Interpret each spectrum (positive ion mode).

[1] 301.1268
strong (>30%): 214.058 [C9H9N3NaO2+ loss of C4H9NO] 301.126 [precursor]
weak (<5%): 89.061 151.088 [C8H11N2O+ loss of C5H7N2NaO2] 215.062
What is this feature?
Best ion formula, uncertain: C13H18N4NaO3+. This ion alone may not settle the call. Confidence 0.74. tR 113 s.

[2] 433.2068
strong (>30%): 155.070 433.206 [precursor]
medium (5-30%): 83.050 [C5H7O+] 111.044 [C6H7O2+] 156.073 173.081 217.107 [C10H17O5+] 389.180 [C18H29O9+ loss of C2H4O]
weak (<5%): 113.060 127.075 [C7H11O2+] 129.055 [C6H9O3+] 261.132 390.184
Annotation?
[M+H]+ of C20H32O10; best candidate, uncertain: 1,4,7,14,17,20-hexaoxacyclohexacosane-8,13,21,26-tetrone, O=C1CCCCC(=O)OCCOCCOC(=O)CCCCC(=O)OCCOCCO1. Class: Carboxylic acids and derivatives. Confidence 0.67. tR 113 s.
Structure candidates for C20H32O10 [M+H]+, most likely first: 1,4,7,14,17,20-hexaoxacyclohexacosane-8,13,21,26-tetrone, O=C1CCCCC(=O)OCCOCCOC(=O)CCCCC(=O)OCCOCCO1: 67%; not listed: 33%

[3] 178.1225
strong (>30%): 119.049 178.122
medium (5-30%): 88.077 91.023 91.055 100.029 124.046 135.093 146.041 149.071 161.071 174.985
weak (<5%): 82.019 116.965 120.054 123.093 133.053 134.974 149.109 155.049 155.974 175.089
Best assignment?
The ion is C11H16NO+. This scan alone may not settle the call. tR 117 s.

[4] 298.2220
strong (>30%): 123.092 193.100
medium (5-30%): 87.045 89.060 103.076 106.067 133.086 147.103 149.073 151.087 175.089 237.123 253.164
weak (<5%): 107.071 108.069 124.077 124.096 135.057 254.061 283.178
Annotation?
Mass differences fit C2H7N to 253.164. Fragments with one fitting formula: 89.060 C4H9O2+, 87.045 C4H7O2+. Possible markers: 89.060 (polyethylene glycol unit). tR 118 s.

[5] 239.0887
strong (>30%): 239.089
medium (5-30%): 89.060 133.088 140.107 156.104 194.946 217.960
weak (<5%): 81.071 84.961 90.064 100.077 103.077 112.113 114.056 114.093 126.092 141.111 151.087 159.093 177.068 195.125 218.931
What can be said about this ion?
The ion is C10H16NaO5+. This ion alone may not settle the call. tR 118 s.

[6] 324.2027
strong (>30%): 88.076 279.145 [C12H23O7+ loss of C2H7N]
medium (5-30%): 192.077 217.107 280.148
weak (<5%): 87.045 89.060 89.080 129.056 155.070 173.081 193.083 262.122 291.144
Which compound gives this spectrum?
The ion is C14H30NO7+. This scan alone may not settle the call. Confidence 0.93. tR 119 s.

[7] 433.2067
strong (>30%): 155.070 433.207 [precursor]
medium (5-30%): 83.050 [C5H7O+] 111.044 [C6H7O2+] 156.074 173.081 217.107 [C10H17O5+] 389.180 [C18H29O9+ loss of C2H4O]
weak (<5%): 113.060 127.075 [C7H11O2+] 129.055 [C6H9O3+] 174.084 199.096 218.110 261.133 390.183
Identity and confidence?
[M+H]+ of C20H32O10; best candidate, uncertain: 1,4,7,14,17,20-hexaoxacyclohexacosane-8,13,21,26-tetrone, O=C1CCCCC(=O)OCCOCCOC(=O)CCCCC(=O)OCCOCCO1. Class: Carboxylic acids and derivatives. Confidence 0.67. tR 119 s.
Structure candidates for C20H32O10 [M+H]+, most likely first: 1,4,7,14,17,20-hexaoxacyclohexacosane-8,13,21,26-tetrone, O=C1CCCCC(=O)OCCOCCOC(=O)CCCCC(=O)OCCOCCO1: 67%; not listed: 33%

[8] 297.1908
strong (>30%): 89.060 [C4H9O2+] 103.076 [C5H11O2+ loss of C8H18O5] 133.086
medium (5-30%): 104.079 123.092 147.101 [C7H15O3+ loss of C6H14O4] 149.071 177.112 [C8H17O4+ loss of C5H12O3] 193.097
weak (<5%): 87.045 [C4H7O2+] 90.063 107.071 [C4H11O3+ loss of C9H18O4] 134.089 151.087 175.086 237.123 253.164 [C11H25O6+ loss of C2H4O] 297.191 [precursor]
Best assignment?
[M+H]+ of C13H28O7; a weak lead is hexaethylene glycol monomethyl ether, COCCOCCOCCOCCOCCOCCO or something close to it. Class: Organooxygen compounds. Confidence 0.52. tR 120 s.
Structure candidates for C13H28O7 [M+H]+, most likely first: hexaethylene glycol monomethyl ether, COCCOCCOCCOCCOCCOCCO: 45%; not listed: 55%

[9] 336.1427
strong (>30%): 336.143 [precursor]
medium (5-30%): 214.062
weak (<5%): 87.045 [C4H7O2+] 88.077 [C4H10NO+] 103.077 [C5H11O2+] 126.092 [C7H12NO+] 140.160 155.072 214.043 319.121 [C16H16N4NaO2+ loss of NH3]
Identity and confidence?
Best ion formula, uncertain: C16H19N5NaO2+. This scan alone may not settle the call. Confidence 0.69. tR 121 s.

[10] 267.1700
strong (>30%): 149.071 [C8H9N2O+ loss of C6H14O2] 167.081 [C8H11N2O2+ loss of C6H12O]
medium (5-30%): 83.086 [C6H11+ loss of C8H12N2O3] 168.085
weak (<5%): 84.089 89.060 103.076 106.065 117.055 [C5H9O3+ loss of C9H14N2] 123.092 124.076 133.086 150.074 193.097 195.123 223.117
What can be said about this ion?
Best ion formula, uncertain: C14H23N2O3+. Confidence 0.86. tR 122 s.

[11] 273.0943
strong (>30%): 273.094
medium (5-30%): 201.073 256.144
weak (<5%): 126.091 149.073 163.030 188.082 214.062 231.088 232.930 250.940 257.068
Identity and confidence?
Best ion formula, uncertain: C10H18NaO7+. This ion alone may not settle the call. tR 123 s.

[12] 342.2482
strong (>30%): 89.060 [C4H9O2+] 103.076 [C5H11O2+] 133.086 147.101 [C7H15O3+ loss of C8H21NO4] 297.190 [C13H29O7+ loss of C2H7N] 342.248 [precursor]
medium (5-30%): 103.039 [C4H7O3+] 104.079 177.112 [C8H17O4+ loss of C7H19NO3] 298.194
weak (<5%): 87.045 [C4H7O2+] 90.064 107.071 134.089 148.105 149.071 191.128 193.097 209.138 221.138 253.165 255.133
Best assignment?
Best ion formula, uncertain: C15H36NO7+. This scan alone may not settle the call. Confidence 0.71. tR 123 s.

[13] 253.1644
strong (>30%): 89.060 [C4H9O2+ loss of C7H16O4] 103.076 [C5H11O2+ loss of C6H14O4] 209.138 [C9H21O5+ loss of C2H4O]
medium (5-30%): 123.092 133.086 147.102 [C7H15O3+ loss of C4H10O3] 149.073 173.108 219.116
weak (<5%): 87.045 [C4H7O2+ loss of C7H18O4] 104.080 106.067 117.056 121.087 140.108 173.083 177.114 [C8H17O4+ loss of C3H8O2] 193.099 210.143 213.926 236.087 253.167 [precursor]
Which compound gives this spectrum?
[M+H]+ of C11H24O6; a weak lead is 2,5,8,11,14-Pentaoxahexadecan-16-ol, COCCOCCOCCOCCOCCO or something close to it. Confidence 0.63. tR 123 s.
Structure candidates for C11H24O6 [M+H]+, most likely first: 2,5,8,11,14-Pentaoxahexadecan-16-ol, COCCOCCOCCOCCOCCO: 23%; not listed: 77%

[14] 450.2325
strong (>30%): 155.070 433.207 [C20H33O10+ loss of NH3]
medium (5-30%): 111.044 [C6H7O2+] 156.076 173.083 217.107 [C10H17O5+] 389.180 [C18H29O9+ loss of C2H7NO] 434.209
weak (<5%): 83.050 [C5H7O+] 127.077 [C7H11O2+] 129.056 184.090 199.099 345.159 390.191 433.149 435.221
Annotation?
[M+NH4]+ of C20H32O10, probably 1,4,7,14,17,20-hexaoxacyclohexacosane-8,13,21,26-tetrone, O=C1CCCCC(=O)OCCOCCOC(=O)CCCCC(=O)OCCOCCO1. Class: Carboxylic acids and derivatives. Confidence 0.74. tR 124 s.
Structure candidates for C20H32O10 [M+NH4]+, most likely first: 1,4,7,14,17,20-hexaoxacyclohexacosane-8,13,21,26-tetrone, O=C1CCCCC(=O)OCCOCCOC(=O)CCCCC(=O)OCCOCCO1: 74%; not listed: 26%

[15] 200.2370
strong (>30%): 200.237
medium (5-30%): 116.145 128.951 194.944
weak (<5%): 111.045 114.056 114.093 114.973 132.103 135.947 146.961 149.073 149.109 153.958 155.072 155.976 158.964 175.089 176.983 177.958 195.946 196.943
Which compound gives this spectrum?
Best ion formula, uncertain: C13H30N+. This scan alone may not settle the call. tR 124 s.

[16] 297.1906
strong (>30%): 89.060 [C4H9O2+] 103.076 [C5H11O2+ loss of C8H18O5] 133.086
medium (5-30%): 104.079 147.101 [C7H15O3+ loss of C6H14O4] 149.071 177.112 [C8H17O4+ loss of C5H12O3] 192.077
weak (<5%): 87.044 90.063 107.071 134.089 193.097 219.076 255.134 297.190 [precursor]
Identity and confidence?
[M+H]+ of C13H28O7; a weak lead is hexaethylene glycol monomethyl ether, COCCOCCOCCOCCOCCOCCO or something close to it. Class: Organooxygen compounds. Confidence 0.52. tR 125 s.
Structure candidates for C13H28O7 [M+H]+, most likely first: hexaethylene glycol monomethyl ether, COCCOCCOCCOCCOCCOCCO: 45%; not listed: 55%

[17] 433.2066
strong (>30%): 155.070
medium (5-30%): 83.050 [C5H7O+] 111.044 [C6H7O2+] 156.074 173.081 217.107 [C10H17O5+] 389.180 [C18H29O9+ loss of C2H4O] 433.207 [precursor]
weak (<5%): 101.060 113.060 127.075 [C7H11O2+] 129.055 [C6H9O3+] 174.084 199.096 218.110
Best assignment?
[M+H]+ of C20H32O10; best candidate, uncertain: 1,4,7,14,17,20-hexaoxacyclohexacosane-8,13,21,26-tetrone, O=C1CCCCC(=O)OCCOCCOC(=O)CCCCC(=O)OCCOCCO1. Class: Carboxylic acids and derivatives. Confidence 0.67. tR 125 s.
Structure candidates for C20H32O10 [M+H]+, most likely first: 1,4,7,14,17,20-hexaoxacyclohexacosane-8,13,21,26-tetrone, O=C1CCCCC(=O)OCCOCCOC(=O)CCCCC(=O)OCCOCCO1: 67%; not listed: 33%

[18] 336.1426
strong (>30%): 336.143 [precursor]
medium (5-30%): 214.059 [C9H9N3NaO2+ loss of C7H10N2]
weak (<5%): 145.073 188.079 [C8H11N3NaO+ loss of C8H8N2O] 215.062 293.141 [C15H18N4NaO+ loss of HNCO] 319.116 [C16H16N4NaO2+ loss of NH3]
Which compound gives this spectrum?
Likely formula C16H19N5O2 ([M+Na]+, ion C16H19N5NaO2+). Confidence 0.82. tR 127 s.

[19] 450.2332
strong (>30%): 155.070 433.206 [C20H33O10+ loss of NH3]
medium (5-30%): 111.046 [C6H7O2+] 156.073 173.081 217.107 [C10H17O5+] 389.180 [C18H29O9+ loss of C2H7NO] 434.210
weak (<5%): 83.050 [C5H7O+] 127.077 129.056 174.086 261.137 433.150 435.212
Which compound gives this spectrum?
[M+NH4]+ of C20H32O10, probably 1,4,7,14,17,20-hexaoxacyclohexacosane-8,13,21,26-tetrone, O=C1CCCCC(=O)OCCOCCOC(=O)CCCCC(=O)OCCOCCO1. Class: Carboxylic acids and derivatives. Confidence 0.74. tR 129 s.
Structure candidates for C20H32O10 [M+NH4]+, most likely first: 1,4,7,14,17,20-hexaoxacyclohexacosane-8,13,21,26-tetrone, O=C1CCCCC(=O)OCCOCCOC(=O)CCCCC(=O)OCCOCCO1: 74%; not listed: 26%

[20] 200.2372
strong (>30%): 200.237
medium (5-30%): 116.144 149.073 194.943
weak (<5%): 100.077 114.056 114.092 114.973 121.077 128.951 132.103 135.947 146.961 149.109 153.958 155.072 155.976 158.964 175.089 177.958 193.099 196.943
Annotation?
Best ion formula, uncertain: C13H30N+. This scan alone may not settle the call. tR 129 s.

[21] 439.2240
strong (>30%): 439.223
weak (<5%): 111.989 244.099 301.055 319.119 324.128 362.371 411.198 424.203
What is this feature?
Tentative formulas, best first: C25H31N2O5+ (score 0.14, explains 80%). tR 131 s.

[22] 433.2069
strong (>30%): 155.070 433.206 [precursor]
medium (5-30%): 83.050 [C5H7O+] 111.044 [C6H7O2+] 156.074 173.081 217.107 [C10H17O5+] 389.180 [C18H29O9+ loss of C2H4O]
weak (<5%): 89.060 101.060 127.075 [C7H11O2+] 129.055 [C6H9O3+] 133.086 174.084 199.096 261.133
Best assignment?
[M+H]+ of C20H32O10; best candidate, uncertain: 1,4,7,14,17,20-hexaoxacyclohexacosane-8,13,21,26-tetrone, O=C1CCCCC(=O)OCCOCCOC(=O)CCCCC(=O)OCCOCCO1. Class: Carboxylic acids and derivatives. Confidence 0.67. tR 131 s.
Structure candidates for C20H32O10 [M+H]+, most likely first: 1,4,7,14,17,20-hexaoxacyclohexacosane-8,13,21,26-tetrone, O=C1CCCCC(=O)OCCOCCOC(=O)CCCCC(=O)OCCOCCO1: 67%; not listed: 33%

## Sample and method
Sample origin: Homo sapiens
Mass spectrometer: Q Exactive
Study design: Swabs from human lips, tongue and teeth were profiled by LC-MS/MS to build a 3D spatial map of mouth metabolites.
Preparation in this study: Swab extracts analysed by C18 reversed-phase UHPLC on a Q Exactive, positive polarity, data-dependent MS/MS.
Material: mouth swab
Method: C18 RP-UHPLC, Q Exactive, positive mode
Data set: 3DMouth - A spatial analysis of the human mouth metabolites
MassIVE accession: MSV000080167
